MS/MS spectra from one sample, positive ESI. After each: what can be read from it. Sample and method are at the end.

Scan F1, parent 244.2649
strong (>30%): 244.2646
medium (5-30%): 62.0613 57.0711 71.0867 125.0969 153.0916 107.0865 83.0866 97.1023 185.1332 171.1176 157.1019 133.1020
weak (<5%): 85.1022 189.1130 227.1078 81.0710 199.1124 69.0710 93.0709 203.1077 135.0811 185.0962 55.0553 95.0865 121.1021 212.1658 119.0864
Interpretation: The ion is C15H34NO+. RT 551 s.

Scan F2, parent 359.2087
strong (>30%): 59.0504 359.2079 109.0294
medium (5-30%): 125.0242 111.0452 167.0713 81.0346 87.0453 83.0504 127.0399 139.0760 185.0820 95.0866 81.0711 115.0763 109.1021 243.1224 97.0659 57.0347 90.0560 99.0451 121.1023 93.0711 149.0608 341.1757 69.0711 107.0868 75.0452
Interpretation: Likely formula C18H30O7 ([M+H]+, ion C18H31O7+). RT 552 s.
Annotated peaks: 359.2079 precursor; 185.0820 C9H13O4+; 167.0713 C9H11O3+; 149.0608 C9H9O2+; 139.0760 C8H11O2+; 127.0399 C6H7O3+; 125.0242 C6H5O3+; 115.0763 C6H11O2+; 111.0452 C6H7O2+; 109.1021 C8H13+; 109.0294 C6H5O2+; 107.0868 C8H11+; 99.0451 C5H7O2+; 97.0659 C6H9O+; 95.0866 C7H11+; 93.0711 C7H9+; 87.0453 C4H7O2+; 83.0504 C5H7O+; 81.0711 C6H9+; 81.0346 C5H5O+; 75.0452 C3H7O2+; 69.0711 C5H9+; 59.0504 C3H7O+; 57.0347 C3H5O+

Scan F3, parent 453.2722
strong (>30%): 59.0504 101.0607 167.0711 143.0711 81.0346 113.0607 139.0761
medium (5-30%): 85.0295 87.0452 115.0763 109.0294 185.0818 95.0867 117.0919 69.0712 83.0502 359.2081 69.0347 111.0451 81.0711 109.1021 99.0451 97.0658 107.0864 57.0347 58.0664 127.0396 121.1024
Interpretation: Likely formula C21H40O10 ([M+H]+, ion C21H41O10+). A better scan would help confirm this. RT 554 s.
Annotated peaks: 359.2081 C18H31O7+ (C3H10O3 lost); 185.0818 C9H13O4+; 167.0711 C9H11O3+; 143.0711 C7H11O3+; 139.0761 C8H11O2+; 127.0396 C6H7O3+; 117.0919 C6H13O2+; 115.0763 C6H11O2+; 113.0607 C6H9O2+; 111.0451 C6H7O2+; 109.1021 C8H13+; 109.0294 C6H5O2+; 107.0864 C8H11+; 101.0607 C5H9O2+; 99.0451 C5H7O2+; 97.0658 C6H9O+; 95.0867 C7H11+; 87.0452 C4H7O2+; 85.0295 C4H5O2+; 83.0502 C5H7O+; 81.0711 C6H9+; 81.0346 C5H5O+; 69.0712 C5H9+; 69.0347 C4H5O+; 59.0504 C3H7O+; 57.0347 C3H5O+

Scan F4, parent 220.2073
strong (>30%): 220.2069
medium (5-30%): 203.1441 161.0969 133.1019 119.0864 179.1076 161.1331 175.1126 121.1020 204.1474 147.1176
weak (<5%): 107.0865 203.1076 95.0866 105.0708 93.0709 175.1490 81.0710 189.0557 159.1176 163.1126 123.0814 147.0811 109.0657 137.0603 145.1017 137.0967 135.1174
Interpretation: The ion is C15H26N+. RT 554 s.

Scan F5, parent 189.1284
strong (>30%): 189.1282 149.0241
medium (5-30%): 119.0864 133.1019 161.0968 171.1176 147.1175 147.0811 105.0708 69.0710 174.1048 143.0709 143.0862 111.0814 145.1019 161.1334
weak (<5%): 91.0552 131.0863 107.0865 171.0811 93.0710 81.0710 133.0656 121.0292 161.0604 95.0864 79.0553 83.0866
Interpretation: The ion is C13H17O+. RT 555 s.
Annotated peaks: 189.1282 precursor; 174.1048 C12H14O+•; 171.1176 C13H15+ (H2O lost); 161.1334 C12H17+ (CO lost); 161.0968 C11H13O+ (C2H4 lost); 147.1175 C11H15+ (C2H2O lost); 147.0811 C10H11O+ (C3H6 lost); 145.1019 C11H13+ (C2H4O lost); 143.0862 C11H11+ (C2H6O lost); 133.0656 C9H9O+ (C4H8 lost); 131.0863 C10H11+ (C3H6O lost); 119.0864 C9H11+ (C4H6O lost); 111.0814 C7H11O+ (C6H6 lost); 107.0865 C8H11+ (C5H6O lost); 105.0708 C8H9+ (C5H8O lost); 95.0864 C7H11+ (C6H6O lost); 93.0710 C7H9+ (C6H8O lost); 91.0552 C7H7+ (C6H10O lost); 83.0866 C6H11+; 81.0710 C6H9+; 79.0553 C6H7+; 69.0710 C5H9+

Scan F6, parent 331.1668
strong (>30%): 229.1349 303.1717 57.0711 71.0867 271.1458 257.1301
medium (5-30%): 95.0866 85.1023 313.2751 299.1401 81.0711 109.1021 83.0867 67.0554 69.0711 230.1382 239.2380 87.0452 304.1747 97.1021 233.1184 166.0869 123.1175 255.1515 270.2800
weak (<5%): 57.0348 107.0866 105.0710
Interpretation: Tentatively CCC1=C(C)C(=O)NC1=Cc1[nH]c(C=O)c(CCC(=O)OC)c1C or a related isomer (C18H22N2O4, [M+H]+). RT 555 s.
Ranked candidates for C18H22N2O4 [M+H]+: CCC1=C(C)C(=O)NC1=Cc1[nH]c(C=O)c(CCC(=O)OC)c1C, p=11%; CCC1=C(C)C(=Cc2[nH]c(C=O)c(CCC(=O)OC)c2C)NC1=O, p=6%; something else, p=83%
Annotated peaks: 303.1717 C17H23N2O3+ (CO lost); 299.1401 C17H19N2O3+ (CH4O lost); 271.1458 C16H19N2O2+ (C2H4O2 lost); 257.1301 C15H17N2O2+ (C3H6O2 lost); 255.1515 C16H19N2O+ (C2H4O3 lost); 233.1184 C14H17O3+ (C4H6N2O lost); 229.1349 C14H17N2O+; 166.0869 C9H12NO2+; 123.1175 C9H15+; 109.1021 C8H13+; 107.0866 C8H11+; 105.0710 C8H9+; 97.1021 C7H13+; 95.0866 C7H11+; 87.0452 C4H7O2+; 85.1023 C6H13+; 83.0867 C6H11+; 81.0711 C6H9+; 71.0867 C5H11+; 69.0711 C5H9+; 67.0554 C5H7+; 57.0711 C4H9+; 57.0348 C3H5O+

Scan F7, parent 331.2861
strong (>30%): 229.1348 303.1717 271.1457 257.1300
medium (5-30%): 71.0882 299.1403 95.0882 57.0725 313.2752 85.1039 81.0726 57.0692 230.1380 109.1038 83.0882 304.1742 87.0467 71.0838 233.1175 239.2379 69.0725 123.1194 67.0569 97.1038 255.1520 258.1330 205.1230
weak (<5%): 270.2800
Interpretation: Likely formula C19H38O4 ([M+H]+, ion C19H39O4+). Much of the strong signal is not assigned to this ion. RT 557 s.

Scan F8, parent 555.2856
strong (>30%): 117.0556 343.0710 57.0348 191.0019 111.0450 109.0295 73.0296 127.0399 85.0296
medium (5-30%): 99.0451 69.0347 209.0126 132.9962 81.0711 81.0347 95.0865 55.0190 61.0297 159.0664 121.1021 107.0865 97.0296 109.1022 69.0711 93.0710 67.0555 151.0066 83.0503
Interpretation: Likely formula C25H46O11S ([M+H]+, ion C25H47O11S+). Likely class: Glycerolipids. A better scan would help confirm this. RT 558 s.
Annotated peaks: 343.0710 C11H19O10S+; 209.0126 C6H9O6S+; 191.0019 C6H7O5S+; 159.0664 C7H11O4+; 151.0066 C4H7O4S+; 132.9962 C4H5O3S+; 127.0399 C6H7O3+; 117.0556 C5H9O3+; 111.0450 C6H7O2+; 109.1022 C8H13+; 109.0295 C6H5O2+; 107.0865 C8H11+; 99.0451 C5H7O2+; 97.0296 C5H5O2+; 95.0865 C7H11+; 93.0710 C7H9+; 85.0296 C4H5O2+; 83.0503 C5H7O+; 81.0711 C6H9+; 81.0347 C5H5O+; 73.0296 C3H5O2+; 69.0711 C5H9+; 69.0347 C4H5O+; 67.0555 C5H7+; 61.0297 C2H5O2+; 57.0348 C3H5O+; 55.0190 C3H3O+

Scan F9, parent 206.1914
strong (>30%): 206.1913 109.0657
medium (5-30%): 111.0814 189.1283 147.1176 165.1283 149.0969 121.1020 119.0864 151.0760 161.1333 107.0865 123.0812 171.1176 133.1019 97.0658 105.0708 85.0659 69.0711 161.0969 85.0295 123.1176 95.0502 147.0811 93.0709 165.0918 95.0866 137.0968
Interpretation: Tentative composition C14H24N+. RT 558 s.

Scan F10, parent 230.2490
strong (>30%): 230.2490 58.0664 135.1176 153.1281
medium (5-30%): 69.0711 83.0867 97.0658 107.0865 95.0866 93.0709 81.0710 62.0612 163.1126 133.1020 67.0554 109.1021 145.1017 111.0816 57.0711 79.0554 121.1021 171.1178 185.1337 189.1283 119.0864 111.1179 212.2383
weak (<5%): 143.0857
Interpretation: Likely formula C14H31NO ([M+H]+, ion C14H32NO+). RT 565 s.

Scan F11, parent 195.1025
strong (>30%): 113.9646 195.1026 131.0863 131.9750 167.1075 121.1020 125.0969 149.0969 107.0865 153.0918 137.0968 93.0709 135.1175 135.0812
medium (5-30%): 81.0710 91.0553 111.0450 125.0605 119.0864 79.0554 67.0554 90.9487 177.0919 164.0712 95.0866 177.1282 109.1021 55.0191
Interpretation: The ion is C11H15O3+. RT 567 s.
Annotated peaks: 195.1026 precursor; 177.0919 C11H13O2+ (H2O lost); 167.1075 C10H15O2+ (CO lost); 153.0918 C9H13O2+ (C2H2O lost); 149.0969 C10H13O+ (CH2O2 lost); 137.0968 C9H13O+ (C2H2O2 lost); 131.0863 C10H11+ (CH2O2 + H2O lost); 125.0969 C8H13O+ (C3H2O2 lost); 125.0605 C7H9O2+ (C4H6O lost); 119.0864 C9H11+ (C2H4O3 lost); 111.0450 C6H7O2+ (C5H8O lost); 109.1021 C8H13+ (C3H2O3 lost); 107.0865 C8H11+ (C3H4O3 lost); 95.0866 C7H11+; 93.0709 C7H9+; 91.0553 C7H7+; 81.0710 C6H9+; 79.0554 C6H7+; 67.0554 C5H7+; 55.0191 C3H3O+

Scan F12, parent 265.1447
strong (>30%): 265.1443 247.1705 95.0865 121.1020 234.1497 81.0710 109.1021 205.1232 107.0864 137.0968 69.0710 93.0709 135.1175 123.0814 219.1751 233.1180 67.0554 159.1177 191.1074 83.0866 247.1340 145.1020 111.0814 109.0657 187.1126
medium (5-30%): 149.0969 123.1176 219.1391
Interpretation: The ion is C15H21O4+. A better scan would help confirm this. RT 574 s.
Annotated peaks: 265.1443 precursor; 247.1340 C15H19O3+ (H2O lost); 233.1180 C14H17O3+ (CH4O lost); 219.1391 C14H19O2+ (CH2O2 lost); 205.1232 C13H17O2+ (C2H4O2 lost); 191.1074 C12H15O2+ (C3H6O2 lost); 187.1126 C13H15O+ (C2H6O3 lost); 159.1177 C12H15+; 149.0969 C10H13O+; 145.1020 C11H13+; 137.0968 C9H13O+; 135.1175 C10H15+; 123.1176 C9H15+; 111.0814 C7H11O+; 109.1021 C8H13+; 109.0657 C7H9O+; 107.0864 C8H11+; 95.0865 C7H11+; 93.0709 C7H9+; 83.0866 C6H11+; 81.0710 C6H9+; 69.0710 C5H9+; 67.0554 C5H7+

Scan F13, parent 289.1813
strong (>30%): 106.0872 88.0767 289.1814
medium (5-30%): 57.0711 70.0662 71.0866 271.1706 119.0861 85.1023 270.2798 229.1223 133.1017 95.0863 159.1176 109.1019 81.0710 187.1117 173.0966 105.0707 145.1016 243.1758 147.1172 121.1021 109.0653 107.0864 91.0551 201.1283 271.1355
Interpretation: Mass differences fit H2O to 271.1706. Small ions: 159.1176 C12H15+, 147.1172 C11H15+, 145.1016 C11H13+, 119.0861 C9H11+, 109.1019 C8H13+, 107.0864 C8H11+, 105.0707 C8H9+, 95.0863 C7H11+, 91.0551 C7H7+, 88.0767 C4H10NO+, 85.1023 C6H13+, 81.0710 C6H9+, 71.0866 C5H11+, 70.0662 C4H8N+, 57.0711 C4H9+. Possible markers: 70.0662 (proline immonium). RT 575 s.

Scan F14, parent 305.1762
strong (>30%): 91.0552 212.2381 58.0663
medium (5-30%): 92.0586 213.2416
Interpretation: Tentative composition C18H25O4+. RT 578 s.

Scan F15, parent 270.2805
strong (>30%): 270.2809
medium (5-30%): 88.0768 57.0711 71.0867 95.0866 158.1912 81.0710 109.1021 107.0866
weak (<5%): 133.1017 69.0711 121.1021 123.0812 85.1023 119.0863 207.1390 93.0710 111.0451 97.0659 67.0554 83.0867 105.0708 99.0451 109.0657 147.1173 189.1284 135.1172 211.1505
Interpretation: Tentative composition C17H36NO+. RT 586 s.
Annotated peaks: 270.2809 precursor; 158.1912 C10H24N+; 135.1172 C10H15+; 109.1021 C8H13+; 107.0866 C8H11+; 97.0659 C6H9O+; 95.0866 C7H11+; 93.0710 C7H9+; 88.0768 C4H10NO+; 85.1023 C6H13+; 83.0867 C6H11+; 81.0710 C6H9+; 71.0867 C5H11+; 69.0711 C5H9+; 67.0554 C5H7+; 57.0711 C4H9+

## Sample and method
Source given for the study: environmental samples
Sample: extract: PPL solid-phase extraction; method: laboratory 12; material: algae extract 45% in marine DOM
Study: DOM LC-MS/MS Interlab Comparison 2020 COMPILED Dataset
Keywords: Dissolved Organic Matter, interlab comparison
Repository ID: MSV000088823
